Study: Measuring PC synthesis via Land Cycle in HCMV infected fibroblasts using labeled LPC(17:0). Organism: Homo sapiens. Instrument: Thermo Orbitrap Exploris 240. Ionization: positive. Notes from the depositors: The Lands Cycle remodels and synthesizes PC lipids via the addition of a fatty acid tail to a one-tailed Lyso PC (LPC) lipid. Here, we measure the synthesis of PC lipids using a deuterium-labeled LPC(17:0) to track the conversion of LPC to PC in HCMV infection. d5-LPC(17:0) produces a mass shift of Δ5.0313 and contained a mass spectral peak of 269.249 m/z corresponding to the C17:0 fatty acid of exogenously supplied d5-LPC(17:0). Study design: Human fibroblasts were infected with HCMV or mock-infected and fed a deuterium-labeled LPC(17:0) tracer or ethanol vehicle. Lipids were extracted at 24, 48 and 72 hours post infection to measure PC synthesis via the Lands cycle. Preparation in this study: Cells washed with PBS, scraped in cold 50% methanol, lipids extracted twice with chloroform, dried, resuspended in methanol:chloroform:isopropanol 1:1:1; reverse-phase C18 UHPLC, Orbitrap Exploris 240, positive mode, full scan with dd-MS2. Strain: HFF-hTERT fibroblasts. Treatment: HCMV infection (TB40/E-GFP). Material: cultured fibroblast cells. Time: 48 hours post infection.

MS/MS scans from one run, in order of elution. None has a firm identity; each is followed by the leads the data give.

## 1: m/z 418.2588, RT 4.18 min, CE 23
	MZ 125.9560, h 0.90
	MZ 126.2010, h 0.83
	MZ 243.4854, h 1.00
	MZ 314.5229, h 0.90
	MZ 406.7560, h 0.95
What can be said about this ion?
Ion formula probably C24H36NO5+. This ion alone may not settle the call. Much of the strong signal is not assigned to this ion.

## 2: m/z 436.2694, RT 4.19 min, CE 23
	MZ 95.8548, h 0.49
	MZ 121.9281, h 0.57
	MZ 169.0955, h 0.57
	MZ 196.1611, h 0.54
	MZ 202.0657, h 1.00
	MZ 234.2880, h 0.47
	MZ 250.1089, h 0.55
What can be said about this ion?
Ion formula probably C24H38NO6+. This scan alone may not settle the call. Much of the strong signal is not assigned to this ion.

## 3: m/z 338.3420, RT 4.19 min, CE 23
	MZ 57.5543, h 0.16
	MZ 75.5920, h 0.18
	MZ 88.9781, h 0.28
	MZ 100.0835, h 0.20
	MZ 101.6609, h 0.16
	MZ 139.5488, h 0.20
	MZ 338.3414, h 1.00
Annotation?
Ion formula C22H44NO+; adduct and structure open. This scan alone may not settle the call. Much of the strong signal is not assigned to this ion.

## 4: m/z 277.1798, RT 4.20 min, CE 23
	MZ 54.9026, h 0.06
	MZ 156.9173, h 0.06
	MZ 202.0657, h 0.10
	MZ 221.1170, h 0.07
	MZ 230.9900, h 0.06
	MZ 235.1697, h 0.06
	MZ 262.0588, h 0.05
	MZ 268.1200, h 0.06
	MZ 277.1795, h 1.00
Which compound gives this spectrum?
Ion formula probably C17H25O3+. This scan alone may not settle the call.

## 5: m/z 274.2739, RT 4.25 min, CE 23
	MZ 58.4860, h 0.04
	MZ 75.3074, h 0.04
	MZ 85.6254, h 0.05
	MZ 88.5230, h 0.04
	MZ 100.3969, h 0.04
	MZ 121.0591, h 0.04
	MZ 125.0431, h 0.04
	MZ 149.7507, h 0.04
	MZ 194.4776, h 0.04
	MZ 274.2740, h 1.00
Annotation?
Ion formula probably C16H36NO2+. This scan alone may not settle the call.

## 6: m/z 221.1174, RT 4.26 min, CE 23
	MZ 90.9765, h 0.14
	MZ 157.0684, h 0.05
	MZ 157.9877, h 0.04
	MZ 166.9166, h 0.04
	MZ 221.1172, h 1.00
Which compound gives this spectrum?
Ion formula probably C13H17O3+. This scan alone may not settle the call.

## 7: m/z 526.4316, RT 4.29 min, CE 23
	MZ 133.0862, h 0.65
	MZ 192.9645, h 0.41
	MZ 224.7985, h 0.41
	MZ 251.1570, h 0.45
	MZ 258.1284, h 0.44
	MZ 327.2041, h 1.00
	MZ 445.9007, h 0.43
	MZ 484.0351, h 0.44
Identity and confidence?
Ion formula C27H60NO8+; adduct and structure open. This scan alone may not settle the call. Much of the strong signal is not assigned to this ion.

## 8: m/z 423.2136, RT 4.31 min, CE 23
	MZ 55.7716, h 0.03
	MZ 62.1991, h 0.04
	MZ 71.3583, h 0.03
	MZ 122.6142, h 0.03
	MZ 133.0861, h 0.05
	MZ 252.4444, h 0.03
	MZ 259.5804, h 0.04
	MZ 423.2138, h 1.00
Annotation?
Ion formula probably C24H32NaO5+. This ion alone may not settle the call.

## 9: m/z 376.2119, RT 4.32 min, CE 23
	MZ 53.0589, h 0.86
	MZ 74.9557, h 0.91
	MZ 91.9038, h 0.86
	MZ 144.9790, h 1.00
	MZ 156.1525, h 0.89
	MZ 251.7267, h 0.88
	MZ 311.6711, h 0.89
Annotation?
Ion formula probably C21H30NO5+. This ion alone may not settle the call. Much of the strong signal is not assigned to this ion.

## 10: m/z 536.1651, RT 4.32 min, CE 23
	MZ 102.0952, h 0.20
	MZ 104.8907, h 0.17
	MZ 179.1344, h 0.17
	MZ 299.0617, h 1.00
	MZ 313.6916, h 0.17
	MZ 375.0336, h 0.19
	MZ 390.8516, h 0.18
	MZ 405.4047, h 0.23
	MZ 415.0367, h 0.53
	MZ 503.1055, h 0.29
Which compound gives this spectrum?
Likely siloxane background ion. This scan alone may not settle the call.

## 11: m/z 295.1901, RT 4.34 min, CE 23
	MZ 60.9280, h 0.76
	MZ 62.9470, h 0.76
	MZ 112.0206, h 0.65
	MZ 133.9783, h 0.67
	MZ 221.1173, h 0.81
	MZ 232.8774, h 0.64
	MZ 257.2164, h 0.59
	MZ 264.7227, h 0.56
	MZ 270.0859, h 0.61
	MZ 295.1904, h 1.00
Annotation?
Ion formula probably C17H27O4+. This ion alone may not settle the call. Much of the strong signal is not assigned to this ion.

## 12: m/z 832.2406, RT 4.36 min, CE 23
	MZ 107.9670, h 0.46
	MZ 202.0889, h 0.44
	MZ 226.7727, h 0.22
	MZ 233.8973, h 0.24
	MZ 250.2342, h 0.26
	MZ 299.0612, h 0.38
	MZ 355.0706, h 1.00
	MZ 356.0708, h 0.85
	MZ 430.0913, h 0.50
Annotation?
Likely siloxane background ion. This scan alone may not settle the call.

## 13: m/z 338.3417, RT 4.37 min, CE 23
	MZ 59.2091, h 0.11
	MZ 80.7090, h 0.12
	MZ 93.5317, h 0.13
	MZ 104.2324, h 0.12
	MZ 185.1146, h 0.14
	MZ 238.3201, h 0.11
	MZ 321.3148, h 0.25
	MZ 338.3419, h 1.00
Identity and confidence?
Ion formula C22H44NO+; adduct and structure open. This scan alone may not settle the call.

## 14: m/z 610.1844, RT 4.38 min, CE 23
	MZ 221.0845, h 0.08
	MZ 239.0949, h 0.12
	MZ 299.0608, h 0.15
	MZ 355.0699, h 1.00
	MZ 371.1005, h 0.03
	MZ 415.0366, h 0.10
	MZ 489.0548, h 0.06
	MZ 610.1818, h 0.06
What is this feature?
Likely siloxane background ion.

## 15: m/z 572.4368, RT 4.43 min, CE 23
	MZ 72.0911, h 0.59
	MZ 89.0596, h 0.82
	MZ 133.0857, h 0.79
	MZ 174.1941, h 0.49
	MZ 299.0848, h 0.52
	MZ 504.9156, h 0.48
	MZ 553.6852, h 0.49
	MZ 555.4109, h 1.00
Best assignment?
Ion formula probably C28H62NO10+.
Fragment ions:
89.0596 C4H9O2+
133.0857 C6H13O3+
555.4109 C28H59O10+
Ranked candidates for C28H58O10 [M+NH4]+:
0.27 CCCCCCCCCCOCCOCCOCCOCCOCCOCCOCCOCCOCCO
0.73 other

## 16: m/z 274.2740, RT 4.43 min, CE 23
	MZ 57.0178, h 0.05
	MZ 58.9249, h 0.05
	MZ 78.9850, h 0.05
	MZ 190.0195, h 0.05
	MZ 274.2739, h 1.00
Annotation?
Ion formula probably C16H36NO2+. This scan alone may not settle the call.

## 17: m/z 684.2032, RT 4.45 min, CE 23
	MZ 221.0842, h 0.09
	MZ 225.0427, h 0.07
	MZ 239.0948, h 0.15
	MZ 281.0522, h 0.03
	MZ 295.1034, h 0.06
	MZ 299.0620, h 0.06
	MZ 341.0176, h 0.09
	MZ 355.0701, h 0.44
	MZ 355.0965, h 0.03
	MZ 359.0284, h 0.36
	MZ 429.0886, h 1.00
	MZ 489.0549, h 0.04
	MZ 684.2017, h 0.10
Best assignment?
Likely siloxane background ion.

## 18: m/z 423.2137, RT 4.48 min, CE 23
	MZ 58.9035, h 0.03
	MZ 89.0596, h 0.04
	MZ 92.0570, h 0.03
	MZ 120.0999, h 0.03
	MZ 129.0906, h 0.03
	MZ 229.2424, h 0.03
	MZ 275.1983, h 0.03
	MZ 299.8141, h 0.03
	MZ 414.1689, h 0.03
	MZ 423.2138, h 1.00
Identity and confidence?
Ion formula probably C24H32NaO5+. This ion alone may not settle the call.

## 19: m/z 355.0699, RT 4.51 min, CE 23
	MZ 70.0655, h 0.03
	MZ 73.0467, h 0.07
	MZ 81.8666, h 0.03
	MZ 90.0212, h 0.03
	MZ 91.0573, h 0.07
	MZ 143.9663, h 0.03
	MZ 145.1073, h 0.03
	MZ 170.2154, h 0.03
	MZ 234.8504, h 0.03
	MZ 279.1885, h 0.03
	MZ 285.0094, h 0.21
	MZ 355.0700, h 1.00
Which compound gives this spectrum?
Likely siloxane background ion.

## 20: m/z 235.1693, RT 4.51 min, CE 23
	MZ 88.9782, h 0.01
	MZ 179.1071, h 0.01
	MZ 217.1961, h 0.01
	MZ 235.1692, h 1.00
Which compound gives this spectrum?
Ion formula probably C15H23O2+. This scan alone may not settle the call.

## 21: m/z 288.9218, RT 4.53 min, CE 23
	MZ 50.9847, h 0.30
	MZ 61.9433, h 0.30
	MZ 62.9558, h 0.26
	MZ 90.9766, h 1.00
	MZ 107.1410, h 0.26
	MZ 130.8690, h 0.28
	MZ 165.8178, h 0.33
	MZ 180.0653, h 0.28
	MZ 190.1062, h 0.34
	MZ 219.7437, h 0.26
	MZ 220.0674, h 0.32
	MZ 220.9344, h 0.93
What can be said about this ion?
Likely inorganic or metal-containing ion.

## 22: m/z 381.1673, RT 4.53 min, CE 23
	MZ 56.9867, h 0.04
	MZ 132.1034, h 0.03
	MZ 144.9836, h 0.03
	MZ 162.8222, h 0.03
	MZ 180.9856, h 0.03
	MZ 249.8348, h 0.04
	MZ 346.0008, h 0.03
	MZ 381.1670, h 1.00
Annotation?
Ion formula probably C21H26NaO5+. This ion alone may not settle the call.
